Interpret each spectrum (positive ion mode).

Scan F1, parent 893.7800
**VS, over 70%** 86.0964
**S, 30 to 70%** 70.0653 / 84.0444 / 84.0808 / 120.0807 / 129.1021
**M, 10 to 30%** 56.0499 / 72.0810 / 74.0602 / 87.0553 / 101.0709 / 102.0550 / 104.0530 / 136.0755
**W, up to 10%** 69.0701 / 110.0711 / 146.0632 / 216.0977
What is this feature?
By mass alone: 136.0755 C8H10NO+, 129.1021 C6H13N2O+, 120.0807 C8H10N+, 110.0711 C5H8N3+, 102.0550 C4H8NO2+, 101.0709 C4H9N2O+, 87.0553 C3H7N2O+, 86.0964 C5H12N+, 84.0808 C5H10N+, 84.0444 C4H6NO+, 74.0602 C3H8NO+, 72.0810 C4H10N+, 70.0653 C4H8N+, 69.0701 C5H9+, 56.0499 C3H6N+. Often a marker: 120.0807 (phenylalanine immonium), 86.0964 (leucine or isoleucine immonium), 84.0808 (lysine or pipecolate immonium); isomers are possible. No formula scored well. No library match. It comes off at 5.8 min.

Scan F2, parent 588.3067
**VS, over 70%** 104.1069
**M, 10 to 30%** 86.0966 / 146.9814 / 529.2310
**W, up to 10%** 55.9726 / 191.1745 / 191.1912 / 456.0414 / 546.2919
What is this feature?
By mass alone: 104.1069 C5H14NO+, 86.0966 C5H12N+. Often a marker: 104.1069 (choline); isomers are possible. No formula scored well. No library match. It comes off at 5.8 min.

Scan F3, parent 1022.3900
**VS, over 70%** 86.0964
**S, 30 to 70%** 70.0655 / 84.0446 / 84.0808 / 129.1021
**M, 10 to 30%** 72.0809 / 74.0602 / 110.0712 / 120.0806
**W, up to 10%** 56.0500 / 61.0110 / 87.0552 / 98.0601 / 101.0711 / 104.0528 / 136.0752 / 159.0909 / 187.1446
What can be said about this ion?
By mass alone: 159.0909 C10H11N2+, 136.0752 C8H10NO+, 129.1021 C6H13N2O+, 120.0806 C8H10N+, 110.0712 C5H8N3+, 101.0711 C4H9N2O+, 98.0601 C5H8NO+, 87.0552 C3H7N2O+, 86.0964 C5H12N+, 84.0808 C5H10N+, 84.0446 C4H6NO+, 74.0602 C3H8NO+, 72.0809 C4H10N+, 70.0655 C4H8N+, 56.0500 C3H6N+. Often a marker: 120.0806 (phenylalanine immonium), 86.0964 (leucine or isoleucine immonium), 84.0808 (lysine or pipecolate immonium); isomers are possible. No formula scored well. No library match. It comes off at 5.9 min.

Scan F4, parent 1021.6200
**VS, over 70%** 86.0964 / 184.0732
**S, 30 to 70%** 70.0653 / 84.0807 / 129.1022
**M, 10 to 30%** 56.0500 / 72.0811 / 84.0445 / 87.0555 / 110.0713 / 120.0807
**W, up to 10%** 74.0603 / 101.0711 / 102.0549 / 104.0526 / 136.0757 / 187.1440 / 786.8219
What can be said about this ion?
By mass alone: 136.0757 C8H10NO+, 129.1022 C6H13N2O+, 120.0807 C8H10N+, 110.0713 C5H8N3+, 102.0549 C4H8NO2+, 101.0711 C4H9N2O+, 87.0555 C3H7N2O+, 86.0964 C5H12N+, 84.0807 C5H10N+, 84.0445 C4H6NO+, 74.0603 C3H8NO+, 72.0811 C4H10N+, 70.0653 C4H8N+, 56.0500 C3H6N+. Often a marker: 120.0807 (phenylalanine immonium), 110.0713 (histidine immonium), 84.0807 (lysine or pipecolate immonium); isomers are possible. No formula scored well. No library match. It comes off at 6.0 min.

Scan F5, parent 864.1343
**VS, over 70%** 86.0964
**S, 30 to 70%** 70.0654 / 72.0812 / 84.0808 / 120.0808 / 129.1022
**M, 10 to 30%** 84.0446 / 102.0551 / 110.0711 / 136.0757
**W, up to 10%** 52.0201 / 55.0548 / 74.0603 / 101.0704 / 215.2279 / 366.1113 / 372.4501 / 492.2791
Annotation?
By mass alone: 136.0757 C8H10NO+, 129.1022 C6H13N2O+, 120.0808 C8H10N+, 110.0711 C5H8N3+, 102.0551 C4H8NO2+, 101.0704 C4H9N2O+, 86.0964 C5H12N+, 84.0808 C5H10N+, 84.0446 C4H6NO+, 74.0603 C3H8NO+, 72.0812 C4H10N+, 70.0654 C4H8N+, 55.0548 C4H7+. Often a marker: 120.0808 (phenylalanine immonium), 86.0964 (leucine or isoleucine immonium), 84.0808 (lysine or pipecolate immonium); isomers are possible. No formula scored well. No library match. It comes off at 6.1 min.

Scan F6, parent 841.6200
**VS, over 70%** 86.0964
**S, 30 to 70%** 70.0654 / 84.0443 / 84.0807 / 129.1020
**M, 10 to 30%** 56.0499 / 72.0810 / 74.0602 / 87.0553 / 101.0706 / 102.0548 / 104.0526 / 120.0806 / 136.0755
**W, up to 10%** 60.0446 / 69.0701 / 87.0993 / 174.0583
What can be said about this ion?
By mass alone: 136.0755 C8H10NO+, 129.1020 C6H13N2O+, 120.0806 C8H10N+, 102.0548 C4H8NO2+, 101.0706 C4H9N2O+, 87.0553 C3H7N2O+, 86.0964 C5H12N+, 84.0807 C5H10N+, 84.0443 C4H6NO+, 74.0602 C3H8NO+, 72.0810 C4H10N+, 70.0654 C4H8N+, 69.0701 C5H9+, 60.0446 C2H6NO+, 56.0499 C3H6N+. Often a marker: 120.0806 (phenylalanine immonium), 86.0964 (leucine or isoleucine immonium), 84.0807 (lysine or pipecolate immonium); isomers are possible. No formula scored well. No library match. It comes off at 6.6 min.

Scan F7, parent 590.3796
**VS, over 70%** 104.1069 [C5H14NO+] / 184.0729 [C5H15NO4P+]
**M, 10 to 30%** 86.0963 [C5H12N+]
**W, up to 10%** 52.0368 / 94.9419 / 174.2112 / 180.8976 / 409.3415 / 516.8676
Which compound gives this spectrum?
Likely formula C30H56NO8P ([M+H]+, ion C30H57NO8P+). Class: Glycerophospholipids. It comes off at 6.6 min.

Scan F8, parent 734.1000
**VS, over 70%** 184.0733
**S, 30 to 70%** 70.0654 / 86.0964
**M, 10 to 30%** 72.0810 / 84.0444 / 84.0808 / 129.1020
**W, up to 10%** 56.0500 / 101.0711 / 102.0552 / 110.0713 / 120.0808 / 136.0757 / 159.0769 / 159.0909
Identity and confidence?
By mass alone: 136.0757 C8H10NO+, 129.1020 C6H13N2O+, 120.0808 C8H10N+, 110.0713 C5H8N3+, 102.0552 C4H8NO2+, 101.0711 C4H9N2O+, 86.0964 C5H12N+, 84.0808 C5H10N+, 84.0444 C4H6NO+, 72.0810 C4H10N+, 70.0654 C4H8N+, 56.0500 C3H6N+. Often a marker: 84.0808 (lysine or pipecolate immonium), 84.0444 (glutamate or glutamine fragment), 70.0654 (proline immonium); isomers are possible. No formula scored well. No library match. It comes off at 12.0 min.

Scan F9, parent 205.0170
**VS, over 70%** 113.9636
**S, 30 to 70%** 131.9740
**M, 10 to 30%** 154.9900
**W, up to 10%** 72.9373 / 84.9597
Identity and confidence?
Reads as inorganic or metal-containing ion. It comes off at 12.0 min.

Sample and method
Source: Mus musculus
MS platform: Q Exactive
Preparation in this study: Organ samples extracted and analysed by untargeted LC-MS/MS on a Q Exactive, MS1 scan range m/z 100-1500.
Material: liver
Sex: female
Project: ABX 3D Mouse Plates 22-28
